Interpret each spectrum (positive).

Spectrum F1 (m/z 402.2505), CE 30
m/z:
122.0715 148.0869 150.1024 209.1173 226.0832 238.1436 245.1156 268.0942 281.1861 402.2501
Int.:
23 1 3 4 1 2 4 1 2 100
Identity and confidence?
Ion formula probably C21H32N5O3+.
Candidates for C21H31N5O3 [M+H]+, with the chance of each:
6-hydroxy buspirone, O=C1CC2(CCCC2)C(O)C(=O)N1CCCCN1CCN(c2ncccn2)CC1 (0.29)
O=C1CC2(CCCC2)CC(=O)N1CCC(O)CN1CCN(c2ncccn2)CC1 (0.06)
O=C1CC2(CCC(O)C2)CC(=O)N1CCCCN1CCN(c2ncccn2)CC1 (0.06)
O=C1CC2(CCCC2)C(C(=O)NCCCCN2CCN(c3ncccn3)CC2)O1 (0.04)
none of these (0.55)
Annotated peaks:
m/z 402.2501 C21H32N5O3+ precursor
m/z 281.1861 C15H25N2O3+
m/z 245.1156 C13H15N3O2+•
m/z 238.1436 C13H20NO3+
m/z 209.1173 C12H17O3+
m/z 150.1024 C8H12N3+
m/z 148.0869 C8H10N3+
m/z 122.0715 C6H8N3+

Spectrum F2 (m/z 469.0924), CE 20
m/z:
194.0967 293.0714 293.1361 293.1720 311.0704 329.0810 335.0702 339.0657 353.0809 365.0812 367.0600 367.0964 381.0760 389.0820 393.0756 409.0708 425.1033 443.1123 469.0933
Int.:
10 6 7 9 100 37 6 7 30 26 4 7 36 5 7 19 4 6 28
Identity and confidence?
Mass differences fit C2H4O2 to 409.0708. Ranked ion formulas (unconfirmed): C27H17O8+ (score 0.78, explains 81%); C19H21N2O10S+ (score 0.11, explains 86%). If C27H17O8+: fragment formulas: 425.1033 C26H17O6+, 409.0708 C25H13O6+, 393.0756 C25H13O5+, 381.0760 C24H13O5+, 367.0964 C24H15O4+, 365.0812 C24H13O4+, 353.0809 C23H13O4+, 329.0810 C21H13O4+, 311.0704 C21H11O3+.

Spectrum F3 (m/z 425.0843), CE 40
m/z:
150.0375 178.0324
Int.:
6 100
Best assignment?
C18H21N2O6S2+; most likely C18H20N2O6S2 as [M+H]+. No structure assigned.
Candidates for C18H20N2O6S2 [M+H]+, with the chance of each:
CNCCN1C(=O)C(OS(=O)(=O)O)C(c2ccc(O)cc2)Sc2ccccc21 (in silico) (0.20)
CNCCN1C(=O)C(O)C(c2ccc(OS(=O)(=O)O)cc2)Sc2ccccc21 (in silico) (0.03)
none of these (0.77)
Annotated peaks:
m/z 178.0324 C9H8NOS+
m/z 150.0375 C8H8NS+

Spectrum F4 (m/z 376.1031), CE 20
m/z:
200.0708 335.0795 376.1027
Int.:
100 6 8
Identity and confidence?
Ion formula probably C18H18NO8+.
Annotated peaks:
m/z 376.1027 C18H18NO8+ precursor
m/z 200.0708 C12H10NO2+

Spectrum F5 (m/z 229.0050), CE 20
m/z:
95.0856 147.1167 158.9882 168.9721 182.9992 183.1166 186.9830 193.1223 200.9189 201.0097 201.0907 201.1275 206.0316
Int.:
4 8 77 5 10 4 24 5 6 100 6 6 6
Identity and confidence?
Mass differences fit CO to 201.0097.

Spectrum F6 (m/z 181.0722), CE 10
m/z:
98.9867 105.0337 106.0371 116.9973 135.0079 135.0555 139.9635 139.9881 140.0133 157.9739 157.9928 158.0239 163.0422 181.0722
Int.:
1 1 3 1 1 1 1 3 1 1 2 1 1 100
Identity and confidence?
The ion is C7H9N4O2+. This scan alone may not settle the call.

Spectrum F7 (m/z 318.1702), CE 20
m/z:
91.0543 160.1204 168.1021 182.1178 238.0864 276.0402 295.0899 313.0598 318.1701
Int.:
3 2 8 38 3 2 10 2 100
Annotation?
Ion formula probably C18H24NO4+.
Annotated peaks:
m/z 318.1701 C18H24NO4+ precursor
m/z 238.0864 C15H12NO2+ (C3H12O2 lost)
m/z 182.1178 C10H16NO2+
m/z 168.1021 C9H14NO2+
m/z 91.0543 C7H7+

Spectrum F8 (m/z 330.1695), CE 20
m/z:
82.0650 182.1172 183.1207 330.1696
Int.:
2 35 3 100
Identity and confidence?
[M+H]+ of C19H23NO4; best candidate, uncertain: Methylecgonine cinnamate, COC(=O)C1C(OC(=O)C=Cc2ccccc2)CC2CCC1N2C.
Candidates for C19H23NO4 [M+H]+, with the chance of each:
Methylecgonine cinnamate, COC(=O)C1C(OC(=O)C=Cc2ccccc2)CC2CCC1N2C (0.69)
none of these (0.31)
Annotated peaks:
m/z 330.1696 C19H24NO4+ precursor
m/z 182.1172 C10H16NO2+
m/z 82.0650 C5H8N+

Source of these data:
Source given for the study: Homo sapiens
Data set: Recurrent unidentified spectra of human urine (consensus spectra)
